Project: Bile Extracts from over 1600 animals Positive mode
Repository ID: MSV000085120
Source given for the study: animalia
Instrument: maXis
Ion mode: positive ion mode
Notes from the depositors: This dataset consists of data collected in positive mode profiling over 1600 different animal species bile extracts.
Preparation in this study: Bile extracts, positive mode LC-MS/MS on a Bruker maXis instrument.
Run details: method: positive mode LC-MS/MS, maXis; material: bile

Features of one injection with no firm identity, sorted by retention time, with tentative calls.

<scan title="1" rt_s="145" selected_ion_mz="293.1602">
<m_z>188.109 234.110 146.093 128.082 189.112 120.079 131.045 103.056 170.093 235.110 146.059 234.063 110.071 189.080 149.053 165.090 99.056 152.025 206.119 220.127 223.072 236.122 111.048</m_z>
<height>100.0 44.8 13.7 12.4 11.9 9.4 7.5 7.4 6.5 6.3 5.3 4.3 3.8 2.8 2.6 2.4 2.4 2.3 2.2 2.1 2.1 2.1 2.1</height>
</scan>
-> C14H21N4O3+; most likely C14H20N4O3 as [M+H]+. No structure assigned.

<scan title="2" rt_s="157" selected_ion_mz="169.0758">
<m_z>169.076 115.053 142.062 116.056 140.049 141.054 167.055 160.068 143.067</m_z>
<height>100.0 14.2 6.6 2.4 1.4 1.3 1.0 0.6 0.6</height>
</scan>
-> Tentatively Norharman, c1ccc2c(c1)[nH]c1cnccc12 (C11H8N2, [M+H]+). A better scan would help confirm this. (p = 0.55).
Annotated peaks: m/z 115.053 C9H7+; m/z 140.049 C10H6N+; m/z 169.076 C11H9N2+ precursor
Ranked candidates for C11H8N2 [M+H]+: Norharman, c1ccc2c(c1)[nH]c1cnccc12: 55%; 5-Carboline, c1ccc2c(c1)[nH]c1ccncc12: 4%; something else: 41%

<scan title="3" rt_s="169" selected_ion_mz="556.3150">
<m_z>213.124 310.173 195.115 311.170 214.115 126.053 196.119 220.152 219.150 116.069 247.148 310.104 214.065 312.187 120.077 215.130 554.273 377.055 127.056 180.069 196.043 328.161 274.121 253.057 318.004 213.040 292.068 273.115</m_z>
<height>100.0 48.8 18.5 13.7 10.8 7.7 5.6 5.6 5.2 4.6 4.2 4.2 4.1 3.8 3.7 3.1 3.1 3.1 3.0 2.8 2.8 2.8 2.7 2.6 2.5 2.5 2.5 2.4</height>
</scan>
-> C29H42N5O6+; most likely C29H41N5O6 as [M+H]+. No structure assigned. Likely class: Polypeptides. A better scan would help confirm this. (p = 0.90).
Annotated peaks: m/z 116.069 C5H10NO2+; m/z 195.115 C15H15+; m/z 213.124 C10H17N2O3+; m/z 247.148 C19H19+; m/z 311.170 C14H23N4O4+
Ranked candidates for C29H41N5O6 [M+H]+: CC(C)C(NC(=O)C(N)Cc1ccccc1)C(=O)N1CCCC1C(=O)N1CCCC1C(=O)N1CCCC1C(=O)O (in silico): 8%; CC(C)C(N)C(=O)NC(Cc1ccccc1)C(=O)N1CCCC1C(=O)N1CCCC1C(=O)N1CCCC1C(=O)O (in silico): 4%; something else: 88%

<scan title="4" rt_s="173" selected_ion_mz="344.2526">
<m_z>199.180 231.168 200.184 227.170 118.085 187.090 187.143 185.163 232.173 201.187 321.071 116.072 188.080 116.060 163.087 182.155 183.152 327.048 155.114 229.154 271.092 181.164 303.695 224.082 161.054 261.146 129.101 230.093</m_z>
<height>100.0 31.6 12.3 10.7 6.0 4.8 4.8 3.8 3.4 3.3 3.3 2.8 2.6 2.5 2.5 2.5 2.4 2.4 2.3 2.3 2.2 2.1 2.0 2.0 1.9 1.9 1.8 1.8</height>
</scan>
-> C17H34N3O4+; most likely C17H33N3O4 as [M+H]+. No structure assigned. (p = 0.94).
Annotated peaks: m/z 118.085 C5H12NO2+; m/z 187.143 C9H19N2O2+; m/z 199.180 C11H23N2O+; m/z 231.168 C11H23N2O3+
Ranked candidates for C17H33N3O4 [M+H]+: Leu-Leu-Val, CC(C)CC(N)C(=O)NC(CC(C)C)C(=O)NC(C(=O)O)C(C)C: 8%; Ile-Leu-Val, CCC(C)C(N)C(=O)NC(CC(C)C)C(=O)NC(C(=O)O)C(C)C: 3%; something else: 89%

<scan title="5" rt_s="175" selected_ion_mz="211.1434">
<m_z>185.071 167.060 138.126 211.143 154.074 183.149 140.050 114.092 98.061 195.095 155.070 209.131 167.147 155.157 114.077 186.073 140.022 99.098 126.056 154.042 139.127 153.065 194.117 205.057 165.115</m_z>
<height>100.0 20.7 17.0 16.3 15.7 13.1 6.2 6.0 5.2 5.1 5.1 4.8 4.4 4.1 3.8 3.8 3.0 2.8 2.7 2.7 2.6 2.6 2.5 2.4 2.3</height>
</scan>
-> The ion is C11H19N2O2+. A better scan would help confirm this. Some main peaks are unassigned, so the spectrum may be mixed.

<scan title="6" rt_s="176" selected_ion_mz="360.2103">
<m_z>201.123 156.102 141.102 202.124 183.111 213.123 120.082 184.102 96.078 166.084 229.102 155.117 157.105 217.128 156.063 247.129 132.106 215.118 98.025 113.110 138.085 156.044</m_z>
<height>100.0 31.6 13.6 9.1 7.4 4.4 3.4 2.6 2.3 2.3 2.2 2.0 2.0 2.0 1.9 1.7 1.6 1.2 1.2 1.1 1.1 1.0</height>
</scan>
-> Tentatively Asp-Leu-Ile, CCC(C)C(NC(=O)C(CC(C)C)NC(=O)C(N)CC(=O)O)C(=O)O or a related isomer (C16H29N3O6, [M+H]+). Likely class: Polypeptides. (p = 0.51).
Annotated peaks: m/z 141.102 C7H13N2O+; m/z 156.102 C8H14NO2+; m/z 183.111 C9H15N2O2+; m/z 201.123 C9H17N2O3+; m/z 213.123 C10H17N2O3+
Ranked candidates for C16H29N3O6 [M+H]+: Asp-Ile-Ile, CCC(C)C(NC(=O)C(NC(=O)C(N)CC(=O)O)C(C)CC)C(=O)O: 11%; Asp-Leu-Ile, CCC(C)C(NC(=O)C(CC(C)C)NC(=O)C(N)CC(=O)O)C(=O)O: 8%; Asp-Leu-Leu, CC(C)CC(NC(=O)C(CC(C)C)NC(=O)C(N)CC(=O)O)C(=O)O: 7%; Asp-Ile-Leu, CCC(C)C(NC(=O)C(N)CC(=O)O)C(=O)NC(CC(C)C)C(=O)O: 7%; something else: 67%

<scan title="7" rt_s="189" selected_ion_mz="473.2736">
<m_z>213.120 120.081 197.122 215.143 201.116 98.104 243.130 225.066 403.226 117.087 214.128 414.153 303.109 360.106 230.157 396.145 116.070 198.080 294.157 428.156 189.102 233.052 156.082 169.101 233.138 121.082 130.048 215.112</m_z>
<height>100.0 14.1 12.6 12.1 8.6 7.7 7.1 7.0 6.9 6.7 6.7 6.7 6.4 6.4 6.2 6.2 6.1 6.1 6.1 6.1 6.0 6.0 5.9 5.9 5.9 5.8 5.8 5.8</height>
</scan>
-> The ion is C25H37N4O5+. A better scan would help confirm this.

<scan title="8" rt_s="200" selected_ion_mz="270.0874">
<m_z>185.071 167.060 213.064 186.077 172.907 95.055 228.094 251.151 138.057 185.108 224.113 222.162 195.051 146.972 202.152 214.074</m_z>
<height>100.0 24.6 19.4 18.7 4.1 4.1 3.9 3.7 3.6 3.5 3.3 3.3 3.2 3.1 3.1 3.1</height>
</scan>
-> Candidate ion formulas, none certain: C14H12N3O3+ (55% of fragment height).

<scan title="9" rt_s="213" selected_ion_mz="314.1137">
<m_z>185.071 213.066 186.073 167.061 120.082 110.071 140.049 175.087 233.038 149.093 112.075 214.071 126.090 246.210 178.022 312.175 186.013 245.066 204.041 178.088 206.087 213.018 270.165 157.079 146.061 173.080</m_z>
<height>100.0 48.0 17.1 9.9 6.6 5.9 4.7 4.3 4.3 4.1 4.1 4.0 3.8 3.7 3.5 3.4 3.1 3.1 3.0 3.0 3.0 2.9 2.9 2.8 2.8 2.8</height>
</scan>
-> C16H16N3O4+; most likely C16H15N3O4 as [M+H]+. No structure assigned. A better scan would help confirm this. (p = 0.72).
Annotated peaks: m/z 110.071 C5H8N3+; m/z 112.075 C6H10NO+; m/z 140.049 C10H6N+; m/z 167.061 C11H7N2+; m/z 175.087 C10H11N2O+; m/z 185.071 C11H9N2O+; m/z 213.066 C12H9N2O2+

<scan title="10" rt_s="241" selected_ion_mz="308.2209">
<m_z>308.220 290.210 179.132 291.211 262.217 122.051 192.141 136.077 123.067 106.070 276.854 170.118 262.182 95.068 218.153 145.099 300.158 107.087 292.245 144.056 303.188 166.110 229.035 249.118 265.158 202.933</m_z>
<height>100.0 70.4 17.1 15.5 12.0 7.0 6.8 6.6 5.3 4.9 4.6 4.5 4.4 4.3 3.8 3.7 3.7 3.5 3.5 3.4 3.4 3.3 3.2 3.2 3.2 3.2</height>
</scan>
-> C18H30NO3+; most likely C18H29NO3 as [M+H]+. No structure assigned. A better scan would help confirm this. (p = 0.71).
Annotated peaks: m/z 170.118 C9H16NO2+; m/z 218.153 C14H20NO+; m/z 262.217 C17H28NO+; m/z 290.210 C18H28NO2+; m/z 308.220 C18H30NO3+ precursor
Ranked candidates for C18H29NO3 [M+H]+: O=C(O)CC1(CN2CC3(CCCCC3)CC2=O)CCCCC1: 25%; something else: 75%

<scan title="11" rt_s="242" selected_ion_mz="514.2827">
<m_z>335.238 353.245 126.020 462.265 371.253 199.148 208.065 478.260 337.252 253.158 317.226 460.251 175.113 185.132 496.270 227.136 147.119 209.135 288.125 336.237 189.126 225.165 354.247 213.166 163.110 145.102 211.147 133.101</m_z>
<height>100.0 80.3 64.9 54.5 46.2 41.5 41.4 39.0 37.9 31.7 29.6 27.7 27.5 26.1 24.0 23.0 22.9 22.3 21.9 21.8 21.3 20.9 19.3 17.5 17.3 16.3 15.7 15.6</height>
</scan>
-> Tentatively 7-oxo-taurodeoxycholate, CC(CCC(=O)NCCS(=O)(=O)O)C1CCC2C3C(=O)CC4CC(O)CCC4(C)C3CC(O)C12C (C26H43NO7S, [M+H]+). Likely class: Steroids and steroid derivatives. (p = 0.67).
Annotated peaks: m/z 126.020 C2H8NO3S+; m/z 133.101 C10H13+; m/z 147.119 C8H19S+; m/z 163.110 C11H15O+; m/z 175.113 C9H19OS+; m/z 185.132 C14H17+; m/z 189.126 C13H17O+; m/z 199.148 C15H19+; m/z 208.065 C7H14NO4S+; m/z 209.135 C13H21S+; m/z 211.147 C16H19+; m/z 213.166 C13H25S+; m/z 225.165 C14H25S+; m/z 253.158 C18H21O+; m/z 288.125 C13H22NO4S+; m/z 353.245 C24H33O2+; m/z 371.253 C24H35O3+; m/z 460.251 C26H38NO4S+; m/z 478.260 C26H40NO5S+; m/z 496.270 C26H42NO6S+
Ranked candidates for C26H43NO7S [M+H]+: 7-oxo-taurodeoxycholate, CC(CCC(=O)NCCS(=O)(=O)O)C1CCC2C3C(=O)CC4CC(O)CCC4(C)C3CC(O)C12C: 67%; something else: 33%

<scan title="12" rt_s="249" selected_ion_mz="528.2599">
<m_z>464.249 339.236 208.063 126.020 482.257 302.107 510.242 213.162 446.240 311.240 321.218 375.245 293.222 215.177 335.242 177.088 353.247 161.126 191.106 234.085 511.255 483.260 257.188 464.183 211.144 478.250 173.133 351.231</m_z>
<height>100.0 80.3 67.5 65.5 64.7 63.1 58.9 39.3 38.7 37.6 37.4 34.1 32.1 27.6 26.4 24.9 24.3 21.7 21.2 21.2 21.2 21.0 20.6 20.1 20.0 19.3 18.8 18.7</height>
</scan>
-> Ion formula probably C26H42NO8S+. (p = 0.54).
Annotated peaks: m/z 173.133 C13H17+; m/z 191.106 C12H15O2+; m/z 208.063 C7H14NO4S+; m/z 213.162 C16H21+; m/z 215.177 C16H23+; m/z 257.188 C18H25O+; m/z 302.107 C13H20NO5S+; m/z 311.240 C19H35OS+; m/z 321.218 C23H29O+; m/z 335.242 C17H35O6+; m/z 482.257 C25H40NO6S+

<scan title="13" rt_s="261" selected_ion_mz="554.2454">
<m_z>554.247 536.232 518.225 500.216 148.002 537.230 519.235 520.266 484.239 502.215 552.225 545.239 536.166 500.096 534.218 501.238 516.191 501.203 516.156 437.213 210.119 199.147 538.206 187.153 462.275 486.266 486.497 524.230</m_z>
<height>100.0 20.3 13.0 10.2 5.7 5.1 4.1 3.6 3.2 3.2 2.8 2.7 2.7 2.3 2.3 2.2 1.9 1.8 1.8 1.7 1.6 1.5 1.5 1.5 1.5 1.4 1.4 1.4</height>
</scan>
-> Ion formula probably C29H36N3O8+. A better scan would help confirm this. (p = 0.71).
Annotated peaks: m/z 199.147 C15H19+; m/z 437.213 C23H33O8+; m/z 484.239 C26H34N3O6+; m/z 500.216 C29H30N3O5+; m/z 501.203 C29H29N2O6+; m/z 502.215 C25H32N3O8+; m/z 518.225 C29H32N3O6+; m/z 536.232 C29H34N3O7+; m/z 554.247 C29H36N3O8+ precursor

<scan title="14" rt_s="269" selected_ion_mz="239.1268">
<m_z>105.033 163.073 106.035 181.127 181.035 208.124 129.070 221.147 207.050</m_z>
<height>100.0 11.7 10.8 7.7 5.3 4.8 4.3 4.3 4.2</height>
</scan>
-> Candidate ion formulas, none certain: C13H19O4+ (40% of fragment height).

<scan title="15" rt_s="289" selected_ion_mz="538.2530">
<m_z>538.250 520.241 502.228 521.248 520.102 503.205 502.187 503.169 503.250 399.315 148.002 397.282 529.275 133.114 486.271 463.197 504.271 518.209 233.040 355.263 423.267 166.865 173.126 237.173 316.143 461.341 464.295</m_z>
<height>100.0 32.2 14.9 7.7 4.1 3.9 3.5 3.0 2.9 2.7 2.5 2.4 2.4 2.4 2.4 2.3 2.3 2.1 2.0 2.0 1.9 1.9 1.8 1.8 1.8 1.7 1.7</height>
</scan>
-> Ion formula probably C29H36N3O7+. (p = 0.51).
Annotated peaks: m/z 233.040 C7H9N2O7+; m/z 316.143 C20H18N3O+; m/z 502.228 C29H32N3O5+; m/z 520.241 C29H34N3O6+; m/z 538.250 C29H36N3O7+ precursor

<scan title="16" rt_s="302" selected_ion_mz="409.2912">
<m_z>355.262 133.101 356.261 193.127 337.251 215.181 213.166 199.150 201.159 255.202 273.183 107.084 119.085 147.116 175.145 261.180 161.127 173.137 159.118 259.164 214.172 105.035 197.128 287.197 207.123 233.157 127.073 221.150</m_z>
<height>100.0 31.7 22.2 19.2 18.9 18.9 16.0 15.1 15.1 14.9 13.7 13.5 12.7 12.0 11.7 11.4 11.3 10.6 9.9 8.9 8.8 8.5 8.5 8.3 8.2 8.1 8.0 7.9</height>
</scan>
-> Ion formula probably C24H41O5+. (p = 0.84).
Annotated peaks: m/z 107.084 C8H11+; m/z 119.085 C9H11+; m/z 133.101 C10H13+; m/z 147.116 C11H15+; m/z 207.123 C9H19O5+; m/z 337.251 C24H33O+; m/z 355.262 C24H35O2+
Ranked candidates for C24H40O5 [M+H]+: Muricholic acid, CC(CCC(=O)O)C1CCC2C3C(O)C(O)C4CC(O)CCC4(C)C3CCC12C: 7%; cholic acid, CC(CCC(=O)O)C1CCC2C3C(O)CC4CC(O)CCC4(C)C3CC(O)C12C: 5%; something else: 88%

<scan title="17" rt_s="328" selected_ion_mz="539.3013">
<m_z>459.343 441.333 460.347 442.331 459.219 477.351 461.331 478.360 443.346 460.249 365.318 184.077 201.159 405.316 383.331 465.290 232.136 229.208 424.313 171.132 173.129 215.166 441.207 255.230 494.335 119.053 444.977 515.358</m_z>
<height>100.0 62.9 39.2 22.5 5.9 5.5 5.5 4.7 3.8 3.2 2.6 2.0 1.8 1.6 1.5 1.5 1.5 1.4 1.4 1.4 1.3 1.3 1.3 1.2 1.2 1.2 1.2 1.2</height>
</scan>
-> C27H48NaO7S+; most likely C27H48O7S as [M+Na]+. No structure assigned. Likely class: Steroids and steroid derivatives. (p = 0.85).
Annotated peaks: m/z 441.333 C27H46NaO3+; m/z 459.343 C27H48NaO4+

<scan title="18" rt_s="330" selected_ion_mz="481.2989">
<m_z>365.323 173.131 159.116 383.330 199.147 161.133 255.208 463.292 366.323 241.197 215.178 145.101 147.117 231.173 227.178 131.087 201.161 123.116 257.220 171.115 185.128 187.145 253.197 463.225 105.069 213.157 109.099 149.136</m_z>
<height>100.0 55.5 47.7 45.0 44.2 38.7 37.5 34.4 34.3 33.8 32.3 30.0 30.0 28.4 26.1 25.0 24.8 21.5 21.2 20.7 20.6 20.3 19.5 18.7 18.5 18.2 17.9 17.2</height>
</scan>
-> C27H45O5S+; most likely C27H48O7S as [M+H-2H2O]+. No structure assigned. Likely class: Steroids and steroid derivatives. (p = 0.79).
Annotated peaks: m/z 105.069 C8H9+; m/z 123.116 C9H15+; m/z 131.087 C7H15S+; m/z 145.101 C11H13+; m/z 147.117 C11H15+; m/z 159.116 C12H15+; m/z 171.115 C13H15+; m/z 173.131 C13H17+; m/z 199.147 C15H19+; m/z 201.161 C15H21+; m/z 215.178 C16H23+; m/z 227.178 C17H23+; m/z 231.173 C16H23O+; m/z 241.197 C15H29S+; m/z 253.197 C16H29S+; m/z 255.208 C19H27+; m/z 365.323 C24H45S+; m/z 383.330 C27H43O+

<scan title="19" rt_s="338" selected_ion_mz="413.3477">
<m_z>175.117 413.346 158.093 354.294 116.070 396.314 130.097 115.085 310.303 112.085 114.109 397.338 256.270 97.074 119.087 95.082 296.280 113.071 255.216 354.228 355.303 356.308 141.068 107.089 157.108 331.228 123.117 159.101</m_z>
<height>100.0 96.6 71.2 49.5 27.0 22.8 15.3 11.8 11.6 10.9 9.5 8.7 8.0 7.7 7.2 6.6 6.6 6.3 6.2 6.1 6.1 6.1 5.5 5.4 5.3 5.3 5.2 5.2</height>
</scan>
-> Tentatively C16:0 N-Acyl Arginine, CCCCCCCCCCCCCCCC(=O)NC(CCCN=C(N)N)C(=O)O or a related isomer (C22H44N4O3, [M+H]+). (p = 0.67).
Annotated peaks: m/z 97.074 C5H9N2+; m/z 113.071 C5H9N2O+; m/z 115.085 C5H11N2O+; m/z 116.070 C5H10NO2+; m/z 123.117 C9H15+; m/z 130.097 C5H12N3O+; m/z 141.068 C11H9+; m/z 157.108 C6H13N4O+; m/z 159.101 C8H15O3+; m/z 175.117 C6H15N4O2+; m/z 255.216 C13H27N4O+; m/z 355.303 C19H39N4O2+; m/z 413.346 C22H45N4O3+ precursor
Ranked candidates for C22H44N4O3 [M+H]+: C16:0 N-Acyl Arginine, CCCCCCCCCCCCCCCC(=O)NC(CCCN=C(N)N)C(=O)O: 67%; something else: 33%
